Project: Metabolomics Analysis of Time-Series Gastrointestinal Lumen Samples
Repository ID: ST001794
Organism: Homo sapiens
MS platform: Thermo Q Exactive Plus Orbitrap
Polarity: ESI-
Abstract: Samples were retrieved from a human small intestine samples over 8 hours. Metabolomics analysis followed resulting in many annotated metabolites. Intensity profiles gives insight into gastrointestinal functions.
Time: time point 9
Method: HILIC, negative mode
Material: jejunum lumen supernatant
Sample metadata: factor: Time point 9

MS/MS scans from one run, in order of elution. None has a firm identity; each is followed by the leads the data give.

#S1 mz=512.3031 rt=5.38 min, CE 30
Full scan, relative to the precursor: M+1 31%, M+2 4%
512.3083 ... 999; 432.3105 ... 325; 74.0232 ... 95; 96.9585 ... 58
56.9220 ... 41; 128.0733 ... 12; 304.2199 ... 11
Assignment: Candidate ion formulas, none certain: C27H46NO6S- 0.57. If right, neutral C27H47NO6S, [M-H]-. Under C27H46NO6S-: fragments: 96.9585 HO4S-, 74.0232 C2H4NO2-.

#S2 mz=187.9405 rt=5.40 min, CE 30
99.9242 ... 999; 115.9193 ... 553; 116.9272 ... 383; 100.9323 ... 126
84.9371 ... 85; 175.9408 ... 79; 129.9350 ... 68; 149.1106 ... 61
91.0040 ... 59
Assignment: Likely inorganic or metal-containing ion. Confidence 0.80.

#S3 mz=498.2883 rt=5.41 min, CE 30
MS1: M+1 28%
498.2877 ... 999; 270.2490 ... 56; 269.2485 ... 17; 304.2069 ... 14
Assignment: Ion formula probably C26H44NO6S-. This scan alone may not settle the call.

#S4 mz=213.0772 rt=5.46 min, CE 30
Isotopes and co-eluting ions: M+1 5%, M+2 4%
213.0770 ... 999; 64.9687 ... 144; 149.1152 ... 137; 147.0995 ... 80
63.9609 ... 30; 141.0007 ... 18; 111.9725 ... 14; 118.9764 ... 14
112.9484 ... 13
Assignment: Ion formula probably C7H15O7-. The selected precursor is its M+2 isotope peak.

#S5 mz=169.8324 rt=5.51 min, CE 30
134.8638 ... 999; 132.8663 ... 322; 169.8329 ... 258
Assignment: Likely inorganic or metal-containing ion. Confidence 0.65.

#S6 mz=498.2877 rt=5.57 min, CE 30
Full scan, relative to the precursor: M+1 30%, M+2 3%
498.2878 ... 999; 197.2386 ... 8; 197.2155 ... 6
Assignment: Ion formula probably C26H44NO6S-. This scan alone may not settle the call.

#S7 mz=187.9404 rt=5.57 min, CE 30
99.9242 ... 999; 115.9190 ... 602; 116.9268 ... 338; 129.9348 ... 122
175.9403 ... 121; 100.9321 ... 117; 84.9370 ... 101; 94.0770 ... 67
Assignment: Likely inorganic or metal-containing ion. Confidence 0.80.

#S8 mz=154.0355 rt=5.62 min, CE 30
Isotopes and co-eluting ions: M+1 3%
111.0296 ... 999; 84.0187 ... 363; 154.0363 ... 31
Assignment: Ion C4H4N5O2-, likely [M-H]- of C4H5N5O2; structure open. This scan alone may not settle the call. Confidence 0.79.
Structure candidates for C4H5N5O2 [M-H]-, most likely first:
0.12 2,4-diamino-5-nitroso-1H-pyrimidin-6-one, Nc1nc(N)c(N=O)c(=O)[nH]1
0.88 none of these

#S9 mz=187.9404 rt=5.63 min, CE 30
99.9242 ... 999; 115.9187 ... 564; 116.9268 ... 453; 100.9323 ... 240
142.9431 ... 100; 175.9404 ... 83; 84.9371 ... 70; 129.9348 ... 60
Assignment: Likely inorganic or metal-containing ion. Confidence 0.80.

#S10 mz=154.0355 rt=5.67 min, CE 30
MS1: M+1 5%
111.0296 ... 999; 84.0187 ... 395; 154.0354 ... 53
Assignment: Ion C4H4N5O2-, likely [M-H]- of C4H5N5O2; structure open. Confidence 0.87.
Structure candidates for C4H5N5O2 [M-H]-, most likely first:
0.17 2,4-diamino-5-nitroso-1H-pyrimidin-6-one, Nc1nc(N)c(N=O)c(=O)[nH]1
0.83 none of these

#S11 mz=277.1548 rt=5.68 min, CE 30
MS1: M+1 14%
277.1548 ... 999 C15H21N2O3- precursor; 130.0857 ... 301 C6H12NO2-; 141.1017 ... 250 C7H13N2O-; 91.0537 ... 102 C7H7-
216.1388 ... 52; 261.9492 ... 15; 155.1516 ... 12
Assignment: [M-H]- of C15H22N2O3; a weak lead is H-Phe-Leu-OH, CC(C)CC(NC(=O)C(N)Cc1ccccc1)C(=O)O or something close to it. Confidence 0.68.
Structure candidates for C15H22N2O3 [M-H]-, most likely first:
0.18 H-Phe-Leu-OH, CC(C)CC(NC(=O)C(N)Cc1ccccc1)C(=O)O
0.12 Phenylalanylisoleucine, CCC(C)C(NC(=O)C(N)Cc1ccccc1)C(=O)O
0.70 none of these

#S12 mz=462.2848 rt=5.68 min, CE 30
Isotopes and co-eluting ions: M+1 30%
462.2847 ... 999 C26H40NO6- precursor; 74.0232 ... 463 C2H4NO2-
Assignment: Ion formula probably C26H40NO6-. Confidence 0.64.
Structure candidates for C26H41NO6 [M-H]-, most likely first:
0.35 7-oxo-glycodeoxycholate, CC(CCC(=O)NCC(=O)O)C1CCC2C3C(=O)CC4CC(O)CCC4(C)C3CC(O)C12C
0.65 none of these

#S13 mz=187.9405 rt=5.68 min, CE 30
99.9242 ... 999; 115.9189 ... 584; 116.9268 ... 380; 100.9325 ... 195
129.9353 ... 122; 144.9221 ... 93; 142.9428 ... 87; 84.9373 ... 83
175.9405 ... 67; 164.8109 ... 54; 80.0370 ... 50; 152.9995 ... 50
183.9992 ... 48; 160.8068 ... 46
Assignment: Likely inorganic or metal-containing ion. Confidence 0.80.

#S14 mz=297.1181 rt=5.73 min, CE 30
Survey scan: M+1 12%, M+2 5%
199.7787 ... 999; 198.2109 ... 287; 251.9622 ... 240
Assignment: Ion formula probably C11H21O9-. This scan alone may not settle the call.

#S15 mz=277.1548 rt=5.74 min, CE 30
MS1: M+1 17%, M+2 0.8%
277.1548 ... 999 C15H21N2O3- precursor; 130.0858 ... 387 C6H12NO2-; 141.1017 ... 306 C7H13N2O-; 91.0536 ... 120 C7H7-
216.1361 ... 39 C14H18NO- (CH3NO2 lost); 241.1196 ... 21; 226.0691 ... 13; 193.8066 ... 12
Assignment: [M-H]- of C15H22N2O3; a weak lead is H-Phe-Leu-OH, CC(C)CC(NC(=O)C(N)Cc1ccccc1)C(=O)O or something close to it. Confidence 0.68.
Structure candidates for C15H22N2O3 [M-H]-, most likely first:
0.18 H-Phe-Leu-OH, CC(C)CC(NC(=O)C(N)Cc1ccccc1)C(=O)O
0.12 Phenylalanylisoleucine, CCC(C)C(NC(=O)C(N)Cc1ccccc1)C(=O)O
0.70 none of these
